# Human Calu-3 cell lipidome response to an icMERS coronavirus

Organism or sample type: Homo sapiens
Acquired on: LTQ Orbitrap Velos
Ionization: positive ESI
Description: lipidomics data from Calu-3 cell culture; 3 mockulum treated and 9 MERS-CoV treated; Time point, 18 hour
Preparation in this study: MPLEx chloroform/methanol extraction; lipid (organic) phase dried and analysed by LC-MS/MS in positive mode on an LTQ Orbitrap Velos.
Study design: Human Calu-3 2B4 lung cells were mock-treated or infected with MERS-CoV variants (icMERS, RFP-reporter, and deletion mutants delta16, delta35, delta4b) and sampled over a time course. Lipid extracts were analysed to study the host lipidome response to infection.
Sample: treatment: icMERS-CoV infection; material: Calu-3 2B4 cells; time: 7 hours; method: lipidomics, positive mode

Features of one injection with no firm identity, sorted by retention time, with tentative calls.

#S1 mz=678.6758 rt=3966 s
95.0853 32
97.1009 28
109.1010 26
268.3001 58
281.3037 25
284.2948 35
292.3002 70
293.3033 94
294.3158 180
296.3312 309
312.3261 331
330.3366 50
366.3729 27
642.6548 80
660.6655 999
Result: A weak lead: Cer 44:1;O2, C44H87NO3, [M+H]+.
Assigned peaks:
- 268.3001 C18H38N+
- 292.3002 C20H38N+
- 294.3158 C20H40N+
- 296.3312 C20H42N+
- 312.3261 C20H42NO+
- 330.3366 C20H44NO2+
- 642.6548 C44H84NO+
- 660.6655 C44H86NO2+

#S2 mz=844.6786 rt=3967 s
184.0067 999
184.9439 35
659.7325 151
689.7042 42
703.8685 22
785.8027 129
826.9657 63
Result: Tentative composition C48H95NO8P+.

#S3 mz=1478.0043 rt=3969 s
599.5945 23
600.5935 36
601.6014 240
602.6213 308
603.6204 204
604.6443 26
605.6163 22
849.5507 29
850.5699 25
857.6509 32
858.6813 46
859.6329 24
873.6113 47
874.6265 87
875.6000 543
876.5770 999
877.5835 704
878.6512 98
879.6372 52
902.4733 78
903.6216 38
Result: Tentative composition C81H148NaO17P2+. A better scan would help confirm this. Some main peaks are unassigned, so the spectrum may be mixed.

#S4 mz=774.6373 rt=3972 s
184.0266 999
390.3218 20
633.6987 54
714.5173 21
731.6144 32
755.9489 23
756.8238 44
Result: Tentative composition C44H89NO7P+. A better scan would help confirm this.

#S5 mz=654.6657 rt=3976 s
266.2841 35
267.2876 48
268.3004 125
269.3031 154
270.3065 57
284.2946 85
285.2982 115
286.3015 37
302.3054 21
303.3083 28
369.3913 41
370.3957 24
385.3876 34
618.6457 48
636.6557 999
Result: Tentative composition C42H86NO3+. The selected precursor is its M+2 isotope peak.

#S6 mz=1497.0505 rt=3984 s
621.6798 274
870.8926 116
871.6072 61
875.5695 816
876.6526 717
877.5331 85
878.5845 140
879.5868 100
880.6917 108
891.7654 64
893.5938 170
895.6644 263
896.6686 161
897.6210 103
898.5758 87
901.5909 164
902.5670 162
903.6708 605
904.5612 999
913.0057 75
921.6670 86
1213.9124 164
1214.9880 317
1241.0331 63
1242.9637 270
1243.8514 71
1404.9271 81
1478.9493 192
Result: Tentative composition C83H152NO17P2+. Some main peaks are unassigned, so the spectrum may be mixed.

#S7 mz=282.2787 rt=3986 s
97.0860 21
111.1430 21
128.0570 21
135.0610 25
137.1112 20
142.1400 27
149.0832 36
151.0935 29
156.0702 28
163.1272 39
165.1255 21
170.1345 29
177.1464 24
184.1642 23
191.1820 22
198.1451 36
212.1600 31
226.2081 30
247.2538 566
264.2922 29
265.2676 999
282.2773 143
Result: Ion formula C18H36NO+; adduct and structure open. A better scan would help confirm this. Some main peaks are unassigned, so the spectrum may be mixed.

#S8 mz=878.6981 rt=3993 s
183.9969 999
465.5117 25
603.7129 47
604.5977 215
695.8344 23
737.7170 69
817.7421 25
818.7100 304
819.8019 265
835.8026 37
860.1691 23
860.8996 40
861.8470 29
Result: Tentative composition C52H97NO7P+. Some main peaks are unassigned, so the spectrum may be mixed.

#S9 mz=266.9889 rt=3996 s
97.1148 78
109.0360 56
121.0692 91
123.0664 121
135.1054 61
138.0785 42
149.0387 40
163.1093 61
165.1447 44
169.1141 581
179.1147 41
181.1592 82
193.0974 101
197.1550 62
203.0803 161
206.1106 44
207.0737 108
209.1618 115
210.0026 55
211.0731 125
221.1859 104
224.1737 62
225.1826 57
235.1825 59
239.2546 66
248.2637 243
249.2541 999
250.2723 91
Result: Likely inorganic or metal-containing ion. A better scan would help confirm this.

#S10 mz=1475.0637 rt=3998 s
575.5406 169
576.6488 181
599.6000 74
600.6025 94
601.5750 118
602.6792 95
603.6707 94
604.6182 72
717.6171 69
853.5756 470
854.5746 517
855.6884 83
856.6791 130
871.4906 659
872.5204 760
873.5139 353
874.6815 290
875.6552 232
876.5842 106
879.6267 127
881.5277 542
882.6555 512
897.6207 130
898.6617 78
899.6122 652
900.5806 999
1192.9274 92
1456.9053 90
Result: Tentative composition C81H152NO17P2+. The selected precursor is its M+2 isotope peak.

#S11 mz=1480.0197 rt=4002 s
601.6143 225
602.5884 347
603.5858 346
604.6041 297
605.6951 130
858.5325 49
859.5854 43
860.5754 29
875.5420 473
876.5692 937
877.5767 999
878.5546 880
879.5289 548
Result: Tentative composition C81H148NaO17P2+. The selected precursor is its M+2 isotope peak.

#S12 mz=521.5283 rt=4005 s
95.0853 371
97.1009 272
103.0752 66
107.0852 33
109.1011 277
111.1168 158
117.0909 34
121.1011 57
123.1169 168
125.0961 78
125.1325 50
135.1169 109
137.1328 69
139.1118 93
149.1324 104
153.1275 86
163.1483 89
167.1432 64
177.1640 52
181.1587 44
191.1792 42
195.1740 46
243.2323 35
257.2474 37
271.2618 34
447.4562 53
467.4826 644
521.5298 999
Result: Likely inorganic or metal-containing ion. A better scan would help confirm this.

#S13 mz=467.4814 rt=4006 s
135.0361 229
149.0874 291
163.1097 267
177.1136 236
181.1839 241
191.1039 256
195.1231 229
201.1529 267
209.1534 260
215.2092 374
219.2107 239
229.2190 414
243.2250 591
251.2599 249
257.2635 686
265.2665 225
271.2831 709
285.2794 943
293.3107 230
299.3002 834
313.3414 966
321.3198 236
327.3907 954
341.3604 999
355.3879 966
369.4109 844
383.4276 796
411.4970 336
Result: Tentative composition C31H63O2+. A better scan would help confirm this. Some main peaks are unassigned, so the spectrum may be mixed.

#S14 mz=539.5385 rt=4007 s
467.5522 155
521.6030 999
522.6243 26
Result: Tentative composition C35H71O3+. This ion alone may not settle the call. Some main peaks are unassigned, so the spectrum may be mixed.

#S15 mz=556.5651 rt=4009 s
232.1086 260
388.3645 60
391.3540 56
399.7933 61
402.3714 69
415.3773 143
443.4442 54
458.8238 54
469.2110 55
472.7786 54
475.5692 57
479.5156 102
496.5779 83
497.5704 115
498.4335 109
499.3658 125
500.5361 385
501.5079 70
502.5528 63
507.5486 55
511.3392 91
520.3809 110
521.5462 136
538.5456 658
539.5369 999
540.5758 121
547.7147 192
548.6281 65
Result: Tentative composition C35H74NO3+.

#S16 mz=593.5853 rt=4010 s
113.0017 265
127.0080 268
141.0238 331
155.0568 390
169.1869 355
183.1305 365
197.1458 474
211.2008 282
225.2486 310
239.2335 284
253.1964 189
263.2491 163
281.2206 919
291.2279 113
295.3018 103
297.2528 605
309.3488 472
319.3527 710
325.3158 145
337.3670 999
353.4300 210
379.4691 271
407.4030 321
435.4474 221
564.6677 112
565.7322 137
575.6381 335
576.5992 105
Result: Tentative composition C39H77O3+. A better scan would help confirm this.

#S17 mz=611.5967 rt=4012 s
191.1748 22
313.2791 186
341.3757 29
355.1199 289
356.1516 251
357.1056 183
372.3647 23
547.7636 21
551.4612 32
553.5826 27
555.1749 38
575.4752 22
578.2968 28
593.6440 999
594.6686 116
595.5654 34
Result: Ion formula C39H79O4+; adduct and structure open. A better scan would help confirm this. Some main peaks are unassigned, so the spectrum may be mixed.

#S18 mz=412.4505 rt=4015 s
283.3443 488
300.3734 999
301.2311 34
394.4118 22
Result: Ion formula C27H58NO+; adduct and structure open. A better scan would help confirm this.

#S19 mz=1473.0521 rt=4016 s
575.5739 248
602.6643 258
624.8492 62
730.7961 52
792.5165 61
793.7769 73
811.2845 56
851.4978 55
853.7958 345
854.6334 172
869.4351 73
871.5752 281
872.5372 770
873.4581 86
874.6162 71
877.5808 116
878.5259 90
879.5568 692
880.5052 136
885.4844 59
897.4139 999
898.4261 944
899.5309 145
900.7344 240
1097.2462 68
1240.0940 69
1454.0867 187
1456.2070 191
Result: Tentative composition C81H152NO17P2+. A better scan would help confirm this. Some main peaks are unassigned, so the spectrum may be mixed.
